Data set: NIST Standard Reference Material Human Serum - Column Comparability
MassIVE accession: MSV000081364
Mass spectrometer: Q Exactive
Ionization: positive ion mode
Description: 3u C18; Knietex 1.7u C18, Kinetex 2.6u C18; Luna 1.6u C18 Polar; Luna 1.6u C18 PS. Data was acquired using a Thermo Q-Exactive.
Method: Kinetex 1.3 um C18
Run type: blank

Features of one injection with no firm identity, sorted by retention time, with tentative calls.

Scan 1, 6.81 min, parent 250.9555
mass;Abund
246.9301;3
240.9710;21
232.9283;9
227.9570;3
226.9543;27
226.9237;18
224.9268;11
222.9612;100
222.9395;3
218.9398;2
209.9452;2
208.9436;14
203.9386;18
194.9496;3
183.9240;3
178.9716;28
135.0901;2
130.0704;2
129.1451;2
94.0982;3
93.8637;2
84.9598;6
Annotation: Reads as inorganic or metal-containing ion. (p = 0.80)

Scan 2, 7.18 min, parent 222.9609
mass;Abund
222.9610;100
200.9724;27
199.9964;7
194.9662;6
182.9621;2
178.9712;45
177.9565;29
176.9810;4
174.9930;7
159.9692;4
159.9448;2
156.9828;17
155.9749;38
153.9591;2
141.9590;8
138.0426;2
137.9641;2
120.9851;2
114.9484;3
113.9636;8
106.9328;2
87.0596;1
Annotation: Reads as inorganic or metal-containing ion. (p = 0.80)

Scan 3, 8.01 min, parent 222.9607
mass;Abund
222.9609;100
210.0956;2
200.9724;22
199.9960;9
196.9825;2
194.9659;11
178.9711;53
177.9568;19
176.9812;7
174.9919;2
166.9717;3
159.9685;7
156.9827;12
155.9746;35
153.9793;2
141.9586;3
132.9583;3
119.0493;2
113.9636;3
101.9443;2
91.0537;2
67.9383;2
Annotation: Reads as inorganic or metal-containing ion. (p = 0.80)

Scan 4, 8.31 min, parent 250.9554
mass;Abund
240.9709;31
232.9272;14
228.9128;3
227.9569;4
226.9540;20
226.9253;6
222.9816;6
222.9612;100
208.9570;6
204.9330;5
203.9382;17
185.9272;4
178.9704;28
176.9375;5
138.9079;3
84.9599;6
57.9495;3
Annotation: Reads as inorganic or metal-containing ion. (p = 0.80)

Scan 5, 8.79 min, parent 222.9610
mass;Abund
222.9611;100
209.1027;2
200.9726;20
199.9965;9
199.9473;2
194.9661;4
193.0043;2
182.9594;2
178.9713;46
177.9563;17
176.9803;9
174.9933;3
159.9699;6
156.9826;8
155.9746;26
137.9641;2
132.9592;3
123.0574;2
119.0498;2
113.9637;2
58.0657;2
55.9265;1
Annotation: Reads as inorganic or metal-containing ion. (p = 0.80)

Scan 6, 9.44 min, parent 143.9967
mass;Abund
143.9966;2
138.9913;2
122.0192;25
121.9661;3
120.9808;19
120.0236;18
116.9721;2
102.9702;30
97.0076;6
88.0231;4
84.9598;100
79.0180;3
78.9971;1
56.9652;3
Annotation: Reads as inorganic or metal-containing ion. (p = 0.80)

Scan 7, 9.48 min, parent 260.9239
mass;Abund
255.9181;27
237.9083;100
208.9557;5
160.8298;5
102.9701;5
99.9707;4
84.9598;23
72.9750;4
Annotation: Reads as inorganic or metal-containing ion. (p = 0.80)

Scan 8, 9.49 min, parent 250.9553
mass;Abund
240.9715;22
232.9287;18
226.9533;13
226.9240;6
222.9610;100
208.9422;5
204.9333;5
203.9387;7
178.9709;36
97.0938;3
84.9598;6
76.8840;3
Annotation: Reads as inorganic or metal-containing ion. (p = 0.80)

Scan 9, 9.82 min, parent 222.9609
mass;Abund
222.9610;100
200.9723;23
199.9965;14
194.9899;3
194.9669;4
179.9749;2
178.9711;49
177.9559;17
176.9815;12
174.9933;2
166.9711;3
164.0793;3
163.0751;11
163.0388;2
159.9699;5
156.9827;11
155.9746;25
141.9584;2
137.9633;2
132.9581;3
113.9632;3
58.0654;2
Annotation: Reads as inorganic or metal-containing ion. (p = 0.80)

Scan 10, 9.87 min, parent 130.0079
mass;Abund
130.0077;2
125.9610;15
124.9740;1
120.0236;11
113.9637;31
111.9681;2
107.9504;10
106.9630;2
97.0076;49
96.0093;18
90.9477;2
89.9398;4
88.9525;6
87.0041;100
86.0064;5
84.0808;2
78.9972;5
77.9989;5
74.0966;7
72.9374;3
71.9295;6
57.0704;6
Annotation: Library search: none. No confident formula.

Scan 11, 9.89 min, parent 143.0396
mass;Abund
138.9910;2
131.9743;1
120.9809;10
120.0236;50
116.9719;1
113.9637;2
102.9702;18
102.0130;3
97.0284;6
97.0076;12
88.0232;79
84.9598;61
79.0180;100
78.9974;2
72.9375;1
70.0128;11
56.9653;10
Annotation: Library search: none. No confident formula.

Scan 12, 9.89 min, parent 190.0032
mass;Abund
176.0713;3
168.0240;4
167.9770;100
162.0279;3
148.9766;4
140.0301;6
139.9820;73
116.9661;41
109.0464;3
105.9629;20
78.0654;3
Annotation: Reads as inorganic or metal-containing ion. (p = 0.80)

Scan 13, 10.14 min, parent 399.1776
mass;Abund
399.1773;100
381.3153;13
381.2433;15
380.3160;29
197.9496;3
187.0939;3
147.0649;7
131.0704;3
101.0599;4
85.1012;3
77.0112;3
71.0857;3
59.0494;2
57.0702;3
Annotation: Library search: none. No confident formula. Small ions: 131.0704 C6H11O3+, 101.0599 C5H9O2+, 85.1012 C6H13+, 71.0857 C5H11+, 59.0494 C3H7O+, 57.0702 C4H9+.

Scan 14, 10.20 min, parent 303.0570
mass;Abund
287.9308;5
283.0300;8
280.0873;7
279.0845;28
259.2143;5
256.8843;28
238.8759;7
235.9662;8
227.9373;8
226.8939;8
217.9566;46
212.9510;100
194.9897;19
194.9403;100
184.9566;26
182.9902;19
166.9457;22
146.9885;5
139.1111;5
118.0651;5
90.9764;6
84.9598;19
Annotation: Reads as inorganic or metal-containing ion. (p = 0.80)

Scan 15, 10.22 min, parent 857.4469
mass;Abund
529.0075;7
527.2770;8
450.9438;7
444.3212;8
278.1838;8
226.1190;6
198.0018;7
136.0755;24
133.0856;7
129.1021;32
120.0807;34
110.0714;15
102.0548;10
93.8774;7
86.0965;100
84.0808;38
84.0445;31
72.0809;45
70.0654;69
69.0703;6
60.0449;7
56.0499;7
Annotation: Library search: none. No confident formula. Small ions: 136.0755 C8H10NO+, 133.0856 C6H13O3+, 129.1021 C6H13N2O+, 120.0807 C8H10N+, 110.0714 C5H8N3+, 102.0548 C4H8NO2+, 86.0965 C5H12N+, 84.0808 C5H10N+, 84.0445 C4H6NO+, 72.0809 C4H10N+, 70.0654 C4H8N+, 69.0703 C5H9+, 60.0449 C2H6NO+, 56.0499 C3H6N+.

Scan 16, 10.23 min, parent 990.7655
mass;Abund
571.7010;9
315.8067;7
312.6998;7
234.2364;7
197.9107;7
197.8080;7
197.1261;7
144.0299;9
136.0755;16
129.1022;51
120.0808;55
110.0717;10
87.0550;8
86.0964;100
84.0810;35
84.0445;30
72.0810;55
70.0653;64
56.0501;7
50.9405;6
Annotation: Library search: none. No confident formula. Small ions: 136.0755 C8H10NO+, 129.1022 C6H13N2O+, 120.0808 C8H10N+, 87.0550 C3H7N2O+, 86.0964 C5H12N+, 84.0810 C5H10N+, 84.0445 C4H6NO+, 72.0810 C4H10N+, 70.0653 C4H8N+.

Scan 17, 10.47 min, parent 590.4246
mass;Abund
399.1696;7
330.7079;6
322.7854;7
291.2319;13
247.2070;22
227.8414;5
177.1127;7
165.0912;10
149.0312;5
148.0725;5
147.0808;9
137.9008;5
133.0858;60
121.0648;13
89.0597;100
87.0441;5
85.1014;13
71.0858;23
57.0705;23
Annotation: Tentatively CCCCCCCCCc1ccc(OCCOCCOCCOCCOCCOCCOCCOCCO)cc1 or a related isomer (C31H56O9, [M+NH4]+). Class: Phenol ethers. (p = 0.53).
Peaks:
  291.2319: C19H31O2+
  165.0912: C10H13O2+
  147.0808: C10H11O+
  121.0648: C8H9O+
  87.0441: C4H7O2+
  85.1014: C6H13+
  71.0858: C5H11+
  57.0705: C4H9+
Candidates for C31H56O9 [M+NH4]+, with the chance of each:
  CCCCCCCCCc1ccc(OCCOCCOCCOCCOCCOCCOCCOCCO)cc1, p=30%
  CCCCCCC(C)(C)c1ccc(OCCOCCOCCOCCOCCOCCOCCOCCO)cc1, p=7%
  CCC(C)CCC(CC)c1ccc(OCCOCCOCCOCCOCCOCCOCCOCCO)cc1, p=3%
  something else, p=60%

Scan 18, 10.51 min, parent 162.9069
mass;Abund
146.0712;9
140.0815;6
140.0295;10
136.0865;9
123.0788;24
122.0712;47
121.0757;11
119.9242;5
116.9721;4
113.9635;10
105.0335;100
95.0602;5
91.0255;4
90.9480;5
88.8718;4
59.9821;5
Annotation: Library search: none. No confident formula.

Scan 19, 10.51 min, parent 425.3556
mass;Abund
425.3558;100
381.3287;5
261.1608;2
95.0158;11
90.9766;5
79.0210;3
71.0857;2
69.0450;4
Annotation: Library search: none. No confident formula. Small ions: 71.0857 C5H11+, 69.0450 C3H5N2+.

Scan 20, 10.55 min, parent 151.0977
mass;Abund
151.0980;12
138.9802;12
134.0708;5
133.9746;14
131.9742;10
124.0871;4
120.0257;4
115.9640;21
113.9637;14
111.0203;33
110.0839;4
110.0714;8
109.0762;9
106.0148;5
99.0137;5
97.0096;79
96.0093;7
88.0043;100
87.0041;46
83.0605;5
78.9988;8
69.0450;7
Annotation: Best ion formula, uncertain: C7H11N4+. This spectrum alone may not be enough to confirm it. Some main peaks are unassigned, so the spectrum may be mixed.

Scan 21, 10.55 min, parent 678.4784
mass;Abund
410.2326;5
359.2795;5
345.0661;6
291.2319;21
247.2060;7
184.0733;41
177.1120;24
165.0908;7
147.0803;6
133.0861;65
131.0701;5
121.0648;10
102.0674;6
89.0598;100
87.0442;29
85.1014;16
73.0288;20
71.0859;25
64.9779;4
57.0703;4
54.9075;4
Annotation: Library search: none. No confident formula. Small ions: 133.0861 C6H13O3+, 121.0648 C8H9O+, 89.0598 C4H9O2+, 87.0442 C4H7O2+, 85.1014 C6H13+, 73.0288 C3H5O2+, 71.0859 C5H11+.

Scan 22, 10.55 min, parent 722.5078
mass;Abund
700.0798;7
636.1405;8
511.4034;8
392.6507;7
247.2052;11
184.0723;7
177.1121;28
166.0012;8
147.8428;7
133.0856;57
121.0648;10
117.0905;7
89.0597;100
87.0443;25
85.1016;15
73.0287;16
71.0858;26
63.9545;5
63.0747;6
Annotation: Tentatively CCCCCCCCCc1ccc(OCCOCCOCCOCCOCCOCCOCCOCCOCCOCCOCCO)cc1 or a related isomer (C37H68O12, [M+NH4]+). Class: Phenol ethers. (p = 0.52).
Peaks:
  247.2052: C17H27O+
  177.1121: C8H17O4+
  133.0856: C6H13O3+
  121.0648: C8H9O+
  117.0905: C6H13O2+
  89.0597: C4H9O2+
  87.0443: C4H7O2+
  85.1016: C6H13+
  73.0287: C3H5O2+
  71.0858: C5H11+
Candidates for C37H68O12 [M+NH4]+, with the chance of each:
  CCCCCCCCCc1ccc(OCCOCCOCCOCCOCCOCCOCCOCCOCCOCCOCCO)cc1, p=37%
  CCCCCCC(C)(C)c1ccc(OCCOCCOCCOCCOCCOCCOCCOCCOCCOCCOCCO)cc1, p=11%
  CCC(C)CCC(CC)c1ccc(OCCOCCOCCOCCOCCOCCOCCOCCOCCOCCOCCO)cc1, p=6%
  something else, p=46%
